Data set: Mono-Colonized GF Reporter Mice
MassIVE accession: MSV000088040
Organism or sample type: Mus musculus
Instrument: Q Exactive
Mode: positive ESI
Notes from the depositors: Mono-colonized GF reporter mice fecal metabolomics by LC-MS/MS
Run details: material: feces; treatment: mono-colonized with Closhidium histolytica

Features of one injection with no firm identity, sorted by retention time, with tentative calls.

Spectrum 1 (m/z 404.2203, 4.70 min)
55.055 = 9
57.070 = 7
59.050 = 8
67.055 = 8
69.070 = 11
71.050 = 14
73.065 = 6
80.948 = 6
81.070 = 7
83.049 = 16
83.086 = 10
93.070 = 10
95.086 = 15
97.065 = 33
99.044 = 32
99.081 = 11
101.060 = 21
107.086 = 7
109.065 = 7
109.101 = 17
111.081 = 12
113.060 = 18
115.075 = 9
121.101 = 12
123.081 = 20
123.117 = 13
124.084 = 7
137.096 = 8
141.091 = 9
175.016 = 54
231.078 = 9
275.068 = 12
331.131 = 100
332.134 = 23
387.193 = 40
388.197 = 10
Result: Fragments with one fitting formula: 141.091 C8H13O2+, 137.096 C9H13O+, 123.117 C9H15+, 115.075 C6H11O2+, 113.060 C6H9O2+, 111.081 C7H11O+, 109.101 C8H13+, 109.065 C7H9O+, 107.086 C8H11+, 101.060 C5H9O2+, 99.081 C6H11O+, 99.044 C5H7O2+, 97.065 C6H9O+, 95.086 C7H11+, 93.070 C7H9+, 83.086 C6H11+, 83.049 C5H7O+, 81.070 C6H9+, 73.065 C4H9O+, 71.050 C4H7O+, 69.070 C5H9+, 67.055 C5H7+, 59.050 C3H7O+, 57.070 C4H9+, 55.055 C4H7+. Tentative formulas, best first: C19H35NO6P+ (score 0.10, explains 91%). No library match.

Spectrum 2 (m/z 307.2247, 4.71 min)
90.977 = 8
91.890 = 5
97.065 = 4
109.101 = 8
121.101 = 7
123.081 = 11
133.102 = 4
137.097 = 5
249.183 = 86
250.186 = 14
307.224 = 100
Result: Ion formula probably C17H32NaO3+.
Peak assignments: 307.224: C17H32NaO3+ precursor; 249.183: C14H26NaO2+; 137.097: C9H13O+; 133.102: C10H13+; 109.101: C8H13+; 97.065: C6H9O+

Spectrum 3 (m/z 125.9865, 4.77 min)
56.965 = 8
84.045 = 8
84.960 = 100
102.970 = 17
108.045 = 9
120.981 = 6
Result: Reads as calcium adduct ion (CaC3H4NO2+).

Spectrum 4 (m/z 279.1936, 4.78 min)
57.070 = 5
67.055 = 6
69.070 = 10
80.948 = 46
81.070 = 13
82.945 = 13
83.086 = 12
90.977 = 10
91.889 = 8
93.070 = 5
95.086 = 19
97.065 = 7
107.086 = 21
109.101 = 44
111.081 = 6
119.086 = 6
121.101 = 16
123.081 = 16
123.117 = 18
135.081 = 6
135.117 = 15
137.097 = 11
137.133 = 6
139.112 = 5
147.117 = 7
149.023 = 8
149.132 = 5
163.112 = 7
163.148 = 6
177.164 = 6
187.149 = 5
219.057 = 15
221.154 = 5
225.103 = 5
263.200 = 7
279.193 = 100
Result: Ion C15H28NaO3+, likely [M+Na]+ of C15H28O3; structure open. This ion alone may not settle the call.
Peak assignments: 279.193: C15H28NaO3+ precursor; 187.149: C14H19+; 177.164: C13H21+; 163.148: C12H19+; 149.132: C11H17+; 147.117: C11H15+; 139.112: C9H15O+; 137.133: C10H17+; 137.097: C9H13O+; 135.117: C10H15+; 135.081: C9H11O+; 123.117: C9H15+; 119.086: C9H11+; 111.081: C7H11O+; 109.101: C8H13+; 107.086: C8H11+; 97.065: C6H9O+; 95.086: C7H11+; 93.070: C7H9+; 83.086: C6H11+; 81.070: C6H9+; 69.070: C5H9+; 67.055: C5H7+; 57.070: C4H9+

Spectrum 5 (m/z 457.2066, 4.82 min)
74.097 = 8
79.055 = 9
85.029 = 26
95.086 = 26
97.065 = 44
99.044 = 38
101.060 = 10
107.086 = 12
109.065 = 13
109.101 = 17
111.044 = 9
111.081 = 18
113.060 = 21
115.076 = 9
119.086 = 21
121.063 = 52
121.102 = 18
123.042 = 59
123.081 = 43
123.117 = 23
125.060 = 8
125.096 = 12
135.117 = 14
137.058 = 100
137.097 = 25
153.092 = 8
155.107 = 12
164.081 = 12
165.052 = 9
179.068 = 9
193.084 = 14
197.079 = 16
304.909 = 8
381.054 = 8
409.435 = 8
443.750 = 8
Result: Ion formula probably C22H33O10+. The call may need more than this one scan.
Peak assignments: 155.107: C9H15O2+; 153.092: C9H13O2+; 137.097: C9H13O+; 135.117: C10H15+; 125.096: C8H13O+; 125.060: C7H9O2+; 123.117: C9H15+; 119.086: C9H11+; 115.076: C6H11O2+; 113.060: C6H9O2+; 111.081: C7H11O+; 111.044: C6H7O2+; 109.101: C8H13+; 109.065: C7H9O+; 107.086: C8H11+; 101.060: C5H9O2+; 99.044: C5H7O2+; 97.065: C6H9O+; 95.086: C7H11+; 85.029: C4H5O2+; 79.055: C6H7+

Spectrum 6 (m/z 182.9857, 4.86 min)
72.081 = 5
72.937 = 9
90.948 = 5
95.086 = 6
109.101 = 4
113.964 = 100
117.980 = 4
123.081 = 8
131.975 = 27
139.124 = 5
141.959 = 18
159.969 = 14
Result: Likely inorganic or metal-containing ion.

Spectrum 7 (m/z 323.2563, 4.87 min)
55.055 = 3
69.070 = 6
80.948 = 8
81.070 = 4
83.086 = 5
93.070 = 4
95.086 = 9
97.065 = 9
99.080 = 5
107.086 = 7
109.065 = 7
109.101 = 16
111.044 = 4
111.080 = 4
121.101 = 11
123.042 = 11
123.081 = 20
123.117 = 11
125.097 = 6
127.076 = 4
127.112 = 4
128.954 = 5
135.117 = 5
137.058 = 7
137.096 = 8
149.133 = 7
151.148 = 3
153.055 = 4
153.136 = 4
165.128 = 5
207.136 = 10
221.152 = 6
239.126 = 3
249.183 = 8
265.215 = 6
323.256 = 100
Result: Fragments with one fitting formula: 153.055 C8H9O3+, 149.133 C11H17+, 135.117 C10H15+, 127.112 C8H15O+, 123.117 C9H15+, 111.080 C7H11O+, 111.044 C6H7O2+, 109.101 C8H13+, 109.065 C7H9O+, 107.086 C8H11+, 99.080 C6H11O+, 97.065 C6H9O+, 95.086 C7H11+, 93.070 C7H9+, 83.086 C6H11+, 81.070 C6H9+, 69.070 C5H9+, 55.055 C4H7+. No formula scored well. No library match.

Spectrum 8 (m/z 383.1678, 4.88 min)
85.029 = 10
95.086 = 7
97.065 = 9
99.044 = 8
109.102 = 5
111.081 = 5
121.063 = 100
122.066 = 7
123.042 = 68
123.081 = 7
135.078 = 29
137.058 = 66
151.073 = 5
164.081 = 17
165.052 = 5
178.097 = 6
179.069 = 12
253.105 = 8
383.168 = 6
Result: Ion C17H28NaO8+, likely [M+Na]+ of C17H28O8; structure open.
Peak assignments: 383.168: C17H28NaO8+ precursor; 253.105: C11H18NaO5+; 179.069: C8H12NaO3+; 165.052: C7H10NaO3+; 151.073: C7H12NaO2+; 137.058: C6H10NaO2+; 135.078: C7H12NaO+; 123.042: C5H8NaO2+; 121.063: C6H10NaO+; 111.081: C7H11O+; 109.102: C8H13+; 99.044: C5H7O2+; 97.065: C6H9O+; 95.086: C7H11+; 85.029: C4H5O2+

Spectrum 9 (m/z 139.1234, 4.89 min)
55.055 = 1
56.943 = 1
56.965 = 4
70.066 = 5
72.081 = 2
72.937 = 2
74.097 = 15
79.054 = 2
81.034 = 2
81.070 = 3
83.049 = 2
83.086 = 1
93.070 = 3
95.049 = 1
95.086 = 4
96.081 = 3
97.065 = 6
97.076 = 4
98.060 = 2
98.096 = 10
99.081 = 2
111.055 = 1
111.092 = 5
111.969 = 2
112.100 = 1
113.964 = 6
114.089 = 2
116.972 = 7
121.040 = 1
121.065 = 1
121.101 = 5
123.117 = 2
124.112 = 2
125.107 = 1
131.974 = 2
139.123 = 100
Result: Ion formula probably C8H15N2+. The call may need more than this one scan.
Peak assignments: 139.123: C8H15N2+ precursor; 125.107: C7H13N2+; 111.092: C6H11N2+; 98.096: C6H12N+; 97.076: C5H9N2+; 96.081: C6H10N+; 95.086: C7H11+; 93.070: C7H9+; 83.086: C6H11+; 81.070: C6H9+; 79.054: C6H7+; 74.097: C4H12N+; 72.081: C4H10N+; 70.066: C4H8N+; 55.055: C4H7+

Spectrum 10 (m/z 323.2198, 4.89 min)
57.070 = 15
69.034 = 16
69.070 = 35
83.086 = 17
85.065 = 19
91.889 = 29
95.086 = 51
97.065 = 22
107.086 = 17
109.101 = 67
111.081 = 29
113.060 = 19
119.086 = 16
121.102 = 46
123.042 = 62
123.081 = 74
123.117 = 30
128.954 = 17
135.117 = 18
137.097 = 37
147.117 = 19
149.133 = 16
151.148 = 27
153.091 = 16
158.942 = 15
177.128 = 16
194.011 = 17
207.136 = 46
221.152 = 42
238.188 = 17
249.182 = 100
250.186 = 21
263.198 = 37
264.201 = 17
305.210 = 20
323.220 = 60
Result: Ion formula probably C17H32NaO4+. This ion alone may not settle the call.
Peak assignments: 323.220: C17H32NaO4+ precursor; 305.210: C17H30NaO3+; 263.198: C15H28NaO2+; 249.182: C14H26NaO2+; 221.152: C12H22NaO2+; 207.136: C11H20NaO2+; 177.128: C12H17O+; 153.091: C9H13O2+; 151.148: C11H19+; 149.133: C11H17+; 147.117: C11H15+; 137.097: C9H13O+; 135.117: C10H15+; 123.117: C9H15+; 123.042: C5H8NaO2+; 119.086: C9H11+; 113.060: C6H9O2+; 111.081: C7H11O+; 109.101: C8H13+; 107.086: C8H11+; 97.065: C6H9O+; 95.086: C7H11+; 85.065: C5H9O+; 83.086: C6H11+; 69.070: C5H9+; 69.034: C4H5O+; 57.070: C4H9+

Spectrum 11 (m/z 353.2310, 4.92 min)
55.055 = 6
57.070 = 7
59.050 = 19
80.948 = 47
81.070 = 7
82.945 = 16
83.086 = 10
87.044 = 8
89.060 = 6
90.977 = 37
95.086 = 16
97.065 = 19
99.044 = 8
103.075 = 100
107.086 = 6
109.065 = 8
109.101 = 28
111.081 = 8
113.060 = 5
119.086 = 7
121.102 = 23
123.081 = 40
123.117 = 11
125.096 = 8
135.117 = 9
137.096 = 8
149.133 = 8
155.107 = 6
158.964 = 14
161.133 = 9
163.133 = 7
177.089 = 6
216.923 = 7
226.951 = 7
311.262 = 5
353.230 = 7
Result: Ion formula probably C20H33O5+. This scan alone may not settle the call.
Peak assignments: 353.230: C20H33O5+ precursor; 163.133: C8H19O3+; 161.133: C12H17+; 155.107: C9H15O2+; 149.133: C11H17+; 137.096: C9H13O+; 135.117: C10H15+; 125.096: C8H13O+; 123.117: C9H15+; 119.086: C9H11+; 113.060: C6H9O2+; 111.081: C7H11O+; 109.101: C8H13+; 109.065: C7H9O+; 107.086: C8H11+; 103.075: C5H11O2+; 99.044: C5H7O2+; 97.065: C6H9O+; 95.086: C7H11+; 87.044: C4H7O2+; 83.086: C6H11+; 81.070: C6H9+; 59.050: C3H7O+; 57.070: C4H9+; 55.055: C4H7+

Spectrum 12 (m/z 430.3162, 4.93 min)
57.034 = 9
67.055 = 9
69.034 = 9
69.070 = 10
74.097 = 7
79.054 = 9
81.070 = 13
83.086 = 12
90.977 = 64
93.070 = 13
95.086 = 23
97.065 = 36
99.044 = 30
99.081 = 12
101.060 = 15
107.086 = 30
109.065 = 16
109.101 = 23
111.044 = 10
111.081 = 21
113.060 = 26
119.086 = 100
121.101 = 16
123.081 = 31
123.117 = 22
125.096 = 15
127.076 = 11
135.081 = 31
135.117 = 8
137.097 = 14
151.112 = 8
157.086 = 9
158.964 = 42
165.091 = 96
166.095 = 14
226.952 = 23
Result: Fragments with one fitting formula: 151.112 C10H15O+, 137.097 C9H13O+, 135.117 C10H15+, 135.081 C9H11O+, 127.076 C7H11O2+, 125.096 C8H13O+, 123.117 C9H15+, 119.086 C9H11+, 113.060 C6H9O2+, 111.081 C7H11O+, 111.044 C6H7O2+, 109.101 C8H13+, 109.065 C7H9O+, 107.086 C8H11+, 101.060 C5H9O2+, 99.081 C6H11O+, 99.044 C5H7O2+, 97.065 C6H9O+, 95.086 C7H11+, 93.070 C7H9+, 83.086 C6H11+, 81.070 C6H9+, 79.054 C6H7+, 74.097 C4H12N+, 69.070 C5H9+, 69.034 C4H5O+, 67.055 C5H7+, 57.034 C3H5O+. No formula scored well. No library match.

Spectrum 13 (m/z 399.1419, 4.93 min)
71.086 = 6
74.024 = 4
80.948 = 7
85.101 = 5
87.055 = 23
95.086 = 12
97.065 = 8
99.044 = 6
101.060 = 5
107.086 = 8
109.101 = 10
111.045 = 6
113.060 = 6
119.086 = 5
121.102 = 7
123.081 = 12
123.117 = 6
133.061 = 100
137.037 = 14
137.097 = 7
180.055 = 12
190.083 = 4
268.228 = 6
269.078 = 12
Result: Ion formula probably C17H28KO8+. This ion alone may not settle the call. Some main peaks are unassigned, so the spectrum may be mixed.

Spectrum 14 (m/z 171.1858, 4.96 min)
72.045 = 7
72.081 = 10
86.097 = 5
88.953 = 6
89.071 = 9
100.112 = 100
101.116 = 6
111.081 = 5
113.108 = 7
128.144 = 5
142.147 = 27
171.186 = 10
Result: Ion C10H23N2+, likely [M+H]+ of C10H22N2; structure open.
Peak assignments: 171.186: C10H23N2+ precursor; 128.144: C8H18N+; 113.108: C6H13N2+; 100.112: C6H14N+; 86.097: C5H12N+; 72.081: C4H10N+
Structure candidates for C10H22N2 [M+H]+, most likely first: N,N,N',N'-tetraethylethene-1,2-diamine, CCN(C=CN(CC)CC)CC (0.17); not listed (0.83)

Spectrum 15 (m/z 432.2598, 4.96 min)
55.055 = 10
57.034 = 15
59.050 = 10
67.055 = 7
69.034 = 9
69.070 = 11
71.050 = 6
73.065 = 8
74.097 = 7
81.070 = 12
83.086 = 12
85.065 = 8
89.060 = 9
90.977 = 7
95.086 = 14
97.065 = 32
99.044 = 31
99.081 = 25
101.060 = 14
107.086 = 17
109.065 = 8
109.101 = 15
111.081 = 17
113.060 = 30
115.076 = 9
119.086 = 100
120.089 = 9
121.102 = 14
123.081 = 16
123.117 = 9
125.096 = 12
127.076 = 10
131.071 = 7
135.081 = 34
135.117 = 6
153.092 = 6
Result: Ion formula probably C21H38NO8+.
Peak assignments: 153.092: C9H13O2+; 135.117: C10H15+; 135.081: C9H11O+; 131.071: C6H11O3+; 127.076: C7H11O2+; 125.096: C8H13O+; 123.117: C9H15+; 119.086: C9H11+; 115.076: C6H11O2+; 113.060: C6H9O2+; 111.081: C7H11O+; 109.101: C8H13+; 109.065: C7H9O+; 107.086: C8H11+; 101.060: C5H9O2+; 99.081: C6H11O+; 99.044: C5H7O2+; 97.065: C6H9O+; 95.086: C7H11+; 89.060: C4H9O2+; 85.065: C5H9O+; 83.086: C6H11+; 81.070: C6H9+; 73.065: C4H9O+; 71.050: C4H7O+; 69.070: C5H9+; 69.034: C4H5O+; 67.055: C5H7+; 59.050: C3H7O+; 57.034: C3H5O+; 55.055: C4H7+
